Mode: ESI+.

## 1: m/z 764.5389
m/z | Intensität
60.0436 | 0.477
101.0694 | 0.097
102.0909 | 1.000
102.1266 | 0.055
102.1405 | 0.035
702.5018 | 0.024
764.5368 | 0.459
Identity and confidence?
Fragments with one fitting formula: 102.1266 C6H16N+, 60.0436 C2H6NO+. No formula scored well. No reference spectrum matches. tR 8.9 min.

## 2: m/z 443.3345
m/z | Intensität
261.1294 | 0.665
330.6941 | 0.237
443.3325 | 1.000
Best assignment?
Likely formula C23H48O6 ([M+Na]+, ion C23H48NaO6+). Likely class: Organooxygen compounds. A better scan would help confirm this. tR 9.1 min.
Fragment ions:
443.3325 precursor
261.1294 C10H22NaO6+ loss of C13H26
Candidates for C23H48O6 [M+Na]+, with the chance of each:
12% 2-[2-[2-[2-(2-tridecoxyethoxy)ethoxy]ethoxy]ethoxy]ethanol, CCCCCCCCCCCCCOCCOCCOCCOCCOCCO
88% other

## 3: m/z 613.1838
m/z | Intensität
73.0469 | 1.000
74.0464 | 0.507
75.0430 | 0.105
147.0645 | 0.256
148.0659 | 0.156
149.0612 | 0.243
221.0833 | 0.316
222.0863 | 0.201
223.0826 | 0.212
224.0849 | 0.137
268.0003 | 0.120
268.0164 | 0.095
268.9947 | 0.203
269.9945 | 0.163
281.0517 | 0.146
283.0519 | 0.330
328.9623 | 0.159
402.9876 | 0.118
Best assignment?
Likely siloxane background ion. tR 8.8 min.

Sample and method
Source: Thapsia garganica
Preparation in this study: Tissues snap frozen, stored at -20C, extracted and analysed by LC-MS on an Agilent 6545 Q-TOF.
Title: Thapsia Chemical Defense
Keywords: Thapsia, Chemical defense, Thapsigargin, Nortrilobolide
